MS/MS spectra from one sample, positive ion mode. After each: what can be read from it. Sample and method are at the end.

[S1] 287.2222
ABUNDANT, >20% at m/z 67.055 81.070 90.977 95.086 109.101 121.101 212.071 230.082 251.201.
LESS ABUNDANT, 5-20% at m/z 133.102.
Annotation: Likely formula C16H30O4 ([M+H]+, ion C16H31O4+). Retention 4.1 min.
Peaks:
251.201: C16H27O2+ loss of 2 H2O
133.102: C10H13+ loss of C6H18O4
121.101: C9H13+ loss of C7H18O4
109.101: C8H13+ loss of C8H18O4
95.086: C7H11+ loss of C9H20O4
81.070: C6H9+
67.055: C5H7+

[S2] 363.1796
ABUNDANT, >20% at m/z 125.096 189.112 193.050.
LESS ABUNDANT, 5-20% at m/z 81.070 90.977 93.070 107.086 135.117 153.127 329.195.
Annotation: Fragments with one fitting formula: 153.127 C10H17O+, 135.117 C10H15+, 125.096 C8H13O+, 107.086 C8H11+, 93.070 C7H9+, 81.070 C6H9+. Candidate ion formulas, none certain: C20H27O6+ (score 0.23, explains 85%). Retention 4.2 min.

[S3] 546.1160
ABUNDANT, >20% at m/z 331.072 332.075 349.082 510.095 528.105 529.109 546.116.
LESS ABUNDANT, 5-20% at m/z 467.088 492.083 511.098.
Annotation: Precursor loses H2O to 528.105, 2 H2O to 510.095. Retention 4.3 min.

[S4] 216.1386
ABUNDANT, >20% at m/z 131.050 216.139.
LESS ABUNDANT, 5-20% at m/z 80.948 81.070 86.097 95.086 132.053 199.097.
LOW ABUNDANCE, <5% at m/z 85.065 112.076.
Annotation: [M+H]+ of C14H17NO; best candidate, uncertain: N-Cinnamoylpiperidine, O=C(C=Cc1ccccc1)N1CCCCC1. Likely class: Cinnamic acids and derivatives. Retention 4.3 min.
Peaks:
216.139: precursor
131.050: C9H7O+ loss of C5H11N
112.076: C6H10NO+ loss of C8H8
95.086: C7H11+ loss of C7H7NO
86.097: C5H12N+ loss of C9H6O
85.065: C5H9O+ loss of C9H9N
81.070: C6H9+ loss of C8H9NO
Ranked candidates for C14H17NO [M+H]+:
N-Cinnamoylpiperidine, O=C(C=Cc1ccccc1)N1CCCCC1: 62%
not listed: 38%

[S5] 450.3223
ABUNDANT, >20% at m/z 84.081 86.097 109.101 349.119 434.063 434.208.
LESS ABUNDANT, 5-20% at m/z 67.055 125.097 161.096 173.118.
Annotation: Tentative composition C26H44NO5+. Retention 4.4 min.
Peaks:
173.118: C9H17O3+
161.096: C11H13O+
125.097: C8H13O+
109.101: C8H13+
86.097: C5H12N+
84.081: C5H10N+
67.055: C5H7+

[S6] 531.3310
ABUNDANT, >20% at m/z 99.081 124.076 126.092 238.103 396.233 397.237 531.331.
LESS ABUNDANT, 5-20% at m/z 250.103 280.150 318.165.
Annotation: Fragments with one fitting formula: 126.092 C7H12NO+, 124.076 C7H10NO+, 99.081 C6H11O+. Retention 4.4 min.

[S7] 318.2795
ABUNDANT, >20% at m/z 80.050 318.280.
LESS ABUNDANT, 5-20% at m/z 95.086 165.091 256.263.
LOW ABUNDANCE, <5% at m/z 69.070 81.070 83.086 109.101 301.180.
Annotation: Tentative composition C21H36NO+. Retention 4.5 min.
Peaks:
318.280: precursor
109.101: C8H13+
95.086: C7H11+
83.086: C6H11+
81.070: C6H9+
80.050: C5H6N+
69.070: C5H9+
Ranked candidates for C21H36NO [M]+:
CC(=O)CCCCCCCCCCCCCC[n+]1ccccc1 (in silico): 6%
16-pyridin-1-ium-1-ylhexadecanal, O=CCCCCCCCCCCCCCCC[n+]1ccccc1: 5%
not listed: 89%

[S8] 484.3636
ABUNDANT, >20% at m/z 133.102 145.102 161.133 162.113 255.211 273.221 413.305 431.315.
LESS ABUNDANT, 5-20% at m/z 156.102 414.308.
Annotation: Tentative composition C27H50NO6+. Retention 4.5 min.
Peaks:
431.315: C27H43O4+ loss of 2 H2O + NH3
413.305: C27H41O3+ loss of H9NO3
255.211: C19H27+
162.113: C7H16NO3+
161.133: C12H17+
156.102: C8H14NO2+
145.102: C11H13+
133.102: C10H13+

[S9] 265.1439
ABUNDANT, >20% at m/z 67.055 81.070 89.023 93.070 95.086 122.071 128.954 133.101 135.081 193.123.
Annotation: Likely formula C15H20O4 ([M+H]+, ion C15H21O4+). Retention 4.6 min.
Peaks:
193.123: C12H17O2+ loss of C3H4O2
135.081: C9H11O+ loss of C6H10O3
133.101: C10H13+ loss of C5H8O4
95.086: C7H11+ loss of C8H10O4
93.070: C7H9+ loss of C8H12O4
89.023: C3H5O3+ loss of C12H16O
81.070: C6H9+ loss of C9H12O4
67.055: C5H7+ loss of C10H14O4

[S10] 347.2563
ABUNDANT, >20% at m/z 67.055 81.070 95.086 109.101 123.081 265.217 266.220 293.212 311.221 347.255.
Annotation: Fragments with one fitting formula: 123.081 C8H11O+, 109.101 C8H13+, 95.086 C7H11+, 81.070 C6H9+, 67.055 C5H7+. Candidate ion formulas, none certain: C20H36NaO3+ (score 0.09, explains 80%). Retention 4.6 min.

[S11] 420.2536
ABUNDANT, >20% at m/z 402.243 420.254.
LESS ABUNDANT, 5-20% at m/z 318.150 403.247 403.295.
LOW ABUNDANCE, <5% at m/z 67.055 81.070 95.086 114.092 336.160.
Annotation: Likely formula C27H33NO3 ([M+H]+, ion C27H34NO3+). Retention 4.7 min.
Peaks:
420.254: precursor
402.243: C27H32NO2+ loss of H2O
336.160: C21H22NO3+ loss of C6H12
318.150: C21H20NO2+ loss of C6H14O
114.092: C6H12NO+

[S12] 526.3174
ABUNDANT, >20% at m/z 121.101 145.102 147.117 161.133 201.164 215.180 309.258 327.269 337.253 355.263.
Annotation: Candidate ion formulas, none certain: C31H44NO6+ (score 0.78, explains 92%). Assuming C31H44NO6+: fragment formulas: 355.263 C24H35O2+, 337.253 C24H33O+, 327.269 C23H35O+, 309.258 C23H33+, 215.180 C16H23+, 201.164 C15H21+, 161.133 C12H17+, 147.117 C11H15+, 145.102 C11H13+, 121.101 C9H13+. Retention 4.7 min.

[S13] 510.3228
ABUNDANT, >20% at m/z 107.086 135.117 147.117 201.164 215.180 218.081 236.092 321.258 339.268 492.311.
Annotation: Tentative composition C31H44NO5+. Retention 4.8 min.
Peaks:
492.311: C31H42NO4+ loss of H2O
339.268: C24H35O+ loss of C7H9NO4
321.258: C24H33+ loss of C7H11NO5
236.092: C12H14NO4+
218.081: C12H12NO3+
215.180: C16H23+
201.164: C15H21+
147.117: C11H15+
135.117: C10H15+
107.086: C8H11+

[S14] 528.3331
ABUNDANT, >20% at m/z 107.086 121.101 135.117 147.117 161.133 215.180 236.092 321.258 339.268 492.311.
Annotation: Likely formula C31H45NO6 ([M+H]+, ion C31H46NO6+). Retention 4.8 min.
Peaks:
492.311: C31H42NO4+ loss of 2 H2O
339.268: C24H35O+ loss of C7H11NO5
321.258: C24H33+
236.092: C12H14NO4+
215.180: C16H23+
161.133: C12H17+
147.117: C11H15+
135.117: C10H15+
121.101: C9H13+
107.086: C8H11+
Ranked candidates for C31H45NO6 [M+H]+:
CC(CCC(=O)Nc1ccc(O)c(C(=O)O)c1)C1CCC2C3CCC4CC(O)CCC4(C)C3CC(O)C12C (in silico): 15%
CC(CCC(=O)Nc1ccc(O)c(C(=O)O)c1)C1CCC2C3C(O)CC4CC(O)CCC4(C)C3CCC12C: 6%
not listed: 79%

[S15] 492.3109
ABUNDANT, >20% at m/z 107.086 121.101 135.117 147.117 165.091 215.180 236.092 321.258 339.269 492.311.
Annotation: Likely formula C31H45NO6 ([M+H-2H2O]+, ion C31H42NO4+). Retention 4.8 min.
Peaks:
492.311: precursor
339.269: C24H35O+ loss of C7H7NO3
321.258: C24H33+ loss of C7H9NO4
236.092: C12H14NO4+
215.180: C16H23+
165.091: C10H13O2+
147.117: C11H15+
135.117: C10H15+
121.101: C9H13+
107.086: C8H11+
Ranked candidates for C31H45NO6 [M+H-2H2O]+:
CC(CCC(=O)Nc1ccc(O)c(C(=O)O)c1)C1CCC2C3CCC4CC(O)CCC4(C)C3CC(O)C12C (in silico): 12%
CC(CCC(=O)Nc1ccc(O)c(C(=O)O)c1)C1CCC2C3C(O)CC4CC(O)CCC4(C)C3CCC12C: 5%
not listed: 83%

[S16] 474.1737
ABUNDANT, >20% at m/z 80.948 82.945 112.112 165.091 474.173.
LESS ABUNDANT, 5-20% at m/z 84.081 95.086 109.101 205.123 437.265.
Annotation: Tentative composition C28H28NO4S+. Much of the strong signal is not assigned to this ion. Retention 4.9 min.

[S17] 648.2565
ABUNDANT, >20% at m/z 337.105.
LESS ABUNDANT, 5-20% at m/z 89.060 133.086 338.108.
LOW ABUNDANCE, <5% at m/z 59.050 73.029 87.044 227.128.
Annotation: Fragments with one fitting formula: 133.086 C6H13O3+, 89.060 C4H9O2+. Retention 5.1 min.

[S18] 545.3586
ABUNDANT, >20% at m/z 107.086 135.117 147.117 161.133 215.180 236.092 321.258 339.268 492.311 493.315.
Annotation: [M+NH4]+ of C31H45NO6; a weak lead is CC(CCC(=O)Nc1ccc(O)c(C(=O)O)c1)C1CCC2C3C(O)CC4CC(O)CCC4(C)C3CCC12C or something close to it. Retention 5.1 min.
Peaks:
492.311: C31H42NO4+ loss of 2 H2O + NH3
339.268: C24H35O+
321.258: C24H33+
236.092: C12H14NO4+
215.180: C16H23+
161.133: C12H17+
147.117: C11H15+
135.117: C10H15+
107.086: C8H11+
Ranked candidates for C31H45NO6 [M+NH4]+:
CC(CCC(=O)Nc1ccc(O)c(C(=O)O)c1)C1CCC2C3C(O)CC4CC(O)CCC4(C)C3CCC12C: 39%
not listed: 61%

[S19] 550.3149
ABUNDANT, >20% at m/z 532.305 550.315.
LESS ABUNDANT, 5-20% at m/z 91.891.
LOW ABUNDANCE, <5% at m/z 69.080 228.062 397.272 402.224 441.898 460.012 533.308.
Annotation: Likely formula C31H45NO6 ([M+Na]+, ion C31H45NNaO6+). This ion alone may not settle the call. Retention 5.1 min.
Peaks:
550.315: precursor
532.305: C31H43NNaO5+ loss of H2O
397.272: C24H38NaO3+ loss of C7H7NO3

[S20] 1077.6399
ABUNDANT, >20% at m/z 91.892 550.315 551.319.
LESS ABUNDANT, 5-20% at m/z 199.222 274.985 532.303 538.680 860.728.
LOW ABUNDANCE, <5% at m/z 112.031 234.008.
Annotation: Tentative composition C62H90N2NaO12+. Much of the strong signal is not assigned to this ion. Retention 5.1 min.

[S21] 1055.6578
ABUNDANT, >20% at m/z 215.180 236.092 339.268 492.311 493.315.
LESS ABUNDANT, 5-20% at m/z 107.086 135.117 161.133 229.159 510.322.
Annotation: Tentative composition C62H91N2O12+. Likely class: Steroids and steroid derivatives. Retention 5.1 min.
Peaks:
510.322: C31H44NO5+
492.311: C31H42NO4+
339.268: C24H35O+
236.092: C12H14NO4+
229.159: C16H21O+
215.180: C16H23+
161.133: C12H17+
135.117: C10H15+
107.086: C8H11+
Ranked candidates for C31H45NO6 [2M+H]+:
CC(CCC(=O)Nc1ccc(O)c(C(=O)O)c1)C1CCC2C3CCC4CC(O)CCC4(C)C3CC(O)C12C (in silico): 12%
CC(CCC(=O)Nc1ccc(O)c(C(=O)O)c1)C1CCC2C3C(O)CC4CC(O)CCC4(C)C3CCC12C: 6%
CC(CCC(=O)c1ccc(O)c(C(=O)O)c1N)C1CCC2C3C(O)CC4CC(O)CCC4(C)C3CCC12C: 4%
not listed: 78%

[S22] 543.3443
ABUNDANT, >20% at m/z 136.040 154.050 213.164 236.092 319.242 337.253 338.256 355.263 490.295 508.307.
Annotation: Precursor loses H2O + NH3 to 508.307. Fragments with one fitting formula: 154.050 C7H8NO3+. Candidate ion formulas, none certain: C31H47N2O6+ (score 0.17, explains 96%). Retention 5.2 min.

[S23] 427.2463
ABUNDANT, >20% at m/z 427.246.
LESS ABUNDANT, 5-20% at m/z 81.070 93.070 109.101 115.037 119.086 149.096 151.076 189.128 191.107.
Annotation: Likely lovastatin, CCC(C)C(=O)OC1CC(C)C=C2C=CC(C)C(CCC3CC(O)CC(=O)O3)C21 or a close isomer (C24H36O5, [M+Na]+). A better scan would help confirm this. Retention 5.4 min.
Peaks:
427.246: precursor
191.107: C12H15O2+
189.128: C13H17O+
151.076: C9H11O2+
149.096: C10H13O+
119.086: C9H11+
115.037: C3H8NaO3+
109.101: C8H13+
93.070: C7H9+
81.070: C6H9+
Ranked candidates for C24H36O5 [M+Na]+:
lovastatin, CCC(C)C(=O)OC1CC(C)C=C2C=CC(C)C(CCC3CC(O)CC(=O)O3)C21: 40%
CCC(C)C(=O)OC1CCC=C2C=CC(C)C(CCC3CC(O)CC(=O)O3)C21C: 7%
CCC(C)C(=O)OC1CCC2CC23C=CC(C)C(CCC2CC(O)CC(=O)O2)C13: 6%
CC(C)CC(=O)OC1CC(C)C=C2C=CC(C)C(CCC3CC(O)CC(=O)O3)C21: 4%
not listed: 43%

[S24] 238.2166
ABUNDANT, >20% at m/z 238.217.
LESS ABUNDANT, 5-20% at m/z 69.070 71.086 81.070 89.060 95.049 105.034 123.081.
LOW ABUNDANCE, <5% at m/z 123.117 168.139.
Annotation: Tentative composition C15H28NO+. Retention 5.5 min.
Peaks:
238.217: precursor
168.139: C10H18NO+ loss of C5H10
123.117: C9H15+ loss of C6H13NO
123.081: C8H11O+ loss of C7H17N
95.049: C6H7O+ loss of C9H21N
81.070: C6H9+ loss of C9H19NO
71.086: C5H11+ loss of C10H17NO
69.070: C5H9+ loss of C10H19NO

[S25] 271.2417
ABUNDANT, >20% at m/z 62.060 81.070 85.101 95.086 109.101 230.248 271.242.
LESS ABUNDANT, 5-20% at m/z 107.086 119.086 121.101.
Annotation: Composition C20H31+; not identified further. Retention 5.5 min.
Peaks:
271.242: precursor
121.101: C9H13+ loss of C11H18
119.086: C9H11+ loss of C11H20
109.101: C8H13+ loss of C12H18
107.086: C8H11+ loss of C12H20
95.086: C7H11+ loss of C13H20
85.101: C6H13+ loss of C14H18
81.070: C6H9+ loss of C14H22

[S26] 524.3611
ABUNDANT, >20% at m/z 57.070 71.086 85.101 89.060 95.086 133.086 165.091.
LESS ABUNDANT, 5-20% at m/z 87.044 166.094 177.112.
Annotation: Fragments with one fitting formula: 165.091 C10H13O2+, 133.086 C6H13O3+, 95.086 C7H11+, 89.060 C4H9O2+, 87.044 C4H7O2+, 85.101 C6H13+, 71.086 C5H11+, 57.070 C4H9+. Often a marker: 133.086 (polyethylene glycol unit), 89.060 (polyethylene glycol unit); isomers are possible. Candidate ion formulas, none certain: C26H54NO7S+ (score 0.38, explains 92%). Retention 5.7 min.

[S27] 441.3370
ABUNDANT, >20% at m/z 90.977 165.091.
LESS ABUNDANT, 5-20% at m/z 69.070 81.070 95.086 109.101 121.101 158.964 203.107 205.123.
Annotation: [M+H]+ of C29H44O3; a weak lead is 13'-hydroxy-alpha-tocotrienol, CC(=CCCC(C)=CCCC(C)=CCCC1(C)CCc2c(C)c(O)c(C)c(C)c2O1)CO or something close to it. Retention 5.7 min.
Peaks:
205.123: C13H17O2+
203.107: C13H15O2+
165.091: C10H13O2+
121.101: C9H13+
109.101: C8H13+
95.086: C7H11+
81.070: C6H9+
69.070: C5H9+
Ranked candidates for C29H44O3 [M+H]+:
13'-hydroxy-alpha-tocotrienol, CC(=CCCC(C)=CCCC(C)=CCCC1(C)CCc2c(C)c(O)c(C)c(C)c2O1)CO: 18%
Vatiquinone, CC(C)=CCCC(C)=CCCC(C)=CCCC(C)(O)CCC1=C(C)C(=O)C(C)=C(C)C1=O: 6%
not listed: 76%

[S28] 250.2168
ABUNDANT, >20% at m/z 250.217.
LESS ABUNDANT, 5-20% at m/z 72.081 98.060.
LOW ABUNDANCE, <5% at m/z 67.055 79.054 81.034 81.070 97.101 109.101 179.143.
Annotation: A weak lead: FA 12:2 amide of pyrrolidine, C16H27NO, [M+H]+. Retention 5.8 min.
Peaks:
250.217: precursor
179.143: C12H19O+ loss of C4H9N
109.101: C8H13+ loss of C8H15NO
98.060: C5H8NO+ loss of C11H20
97.101: C7H13+ loss of C9H15NO
81.070: C6H9+ loss of C10H19NO
81.034: C5H5O+ loss of C11H23N
79.054: C6H7+ loss of C10H21NO
72.081: C4H10N+ loss of C12H18O
67.055: C5H7+ loss of C11H21NO

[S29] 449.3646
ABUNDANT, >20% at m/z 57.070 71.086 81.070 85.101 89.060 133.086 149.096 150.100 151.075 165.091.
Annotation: Fragments with one fitting formula: 149.096 C10H13O+, 133.086 C6H13O3+, 89.060 C4H9O2+, 85.101 C6H13+, 81.070 C6H9+, 71.086 C5H11+, 57.070 C4H9+. Often a marker: 133.086 (polyethylene glycol unit), 89.060 (polyethylene glycol unit); isomers are possible. Retention 5.8 min.

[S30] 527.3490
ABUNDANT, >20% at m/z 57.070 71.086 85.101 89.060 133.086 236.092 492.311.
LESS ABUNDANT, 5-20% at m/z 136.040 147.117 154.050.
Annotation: Precursor loses H2O + NH3 to 492.311. Fragments with one fitting formula: 154.050 C7H8NO3+, 147.117 C11H15+, 133.086 C6H13O3+, 89.060 C4H9O2+, 85.101 C6H13+, 71.086 C5H11+, 57.070 C4H9+. Often a marker: 133.086 (polyethylene glycol unit), 89.060 (polyethylene glycol unit); isomers are possible. Retention 5.9 min.

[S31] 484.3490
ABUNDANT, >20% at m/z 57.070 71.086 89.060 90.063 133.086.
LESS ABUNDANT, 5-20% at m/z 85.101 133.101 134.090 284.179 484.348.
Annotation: Fragments with one fitting formula: 133.101 C10H13+, 133.086 C6H13O3+, 89.060 C4H9O2+, 85.101 C6H13+, 71.086 C5H11+, 57.070 C4H9+. Often a marker: 133.086 (polyethylene glycol unit), 89.060 (polyethylene glycol unit); isomers are possible. Candidate ion formulas, none certain: C23H50NO9+ (score 0.24, explains 65%). Retention 6.2 min.

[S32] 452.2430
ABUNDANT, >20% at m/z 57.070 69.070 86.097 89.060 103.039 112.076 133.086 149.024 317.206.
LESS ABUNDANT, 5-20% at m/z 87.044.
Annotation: Fragments with one fitting formula: 133.086 C6H13O3+, 112.076 C6H10NO+, 103.039 C4H7O3+, 89.060 C4H9O2+, 87.044 C4H7O2+, 86.097 C5H12N+, 69.070 C5H9+, 57.070 C4H9+. Often a marker: 133.086 (polyethylene glycol unit), 89.060 (polyethylene glycol unit), 86.097 (leucine or isoleucine immonium); isomers are possible. Candidate ion formulas, none certain: C19H38N3O7S+ (score 0.24, explains 95%). Retention 6.3 min.

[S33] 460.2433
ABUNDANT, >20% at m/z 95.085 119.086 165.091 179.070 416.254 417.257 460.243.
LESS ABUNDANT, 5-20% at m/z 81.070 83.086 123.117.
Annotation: Precursor loses CO2 to 416.254. Fragments with one fitting formula: 123.117 C9H15+, 119.086 C9H11+, 95.085 C7H11+, 83.086 C6H11+, 81.070 C6H9+. Retention 6.6 min.

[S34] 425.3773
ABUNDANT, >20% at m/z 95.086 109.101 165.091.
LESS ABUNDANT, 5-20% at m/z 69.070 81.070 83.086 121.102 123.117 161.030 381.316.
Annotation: Composition C30H49O+; not identified further. Retention 6.7 min.
Peaks:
381.316: C27H41O+ loss of C3H8
123.117: C9H15+
121.102: C9H13+
109.101: C8H13+
95.086: C7H11+
83.086: C6H11+
81.070: C6H9+
69.070: C5H9+

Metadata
Organism: Homo sapiens
Mass spectrometer: Q Exactive
Study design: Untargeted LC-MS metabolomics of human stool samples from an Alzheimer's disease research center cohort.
Material: stool
Dataset: U19 Stanford ADRC Samples
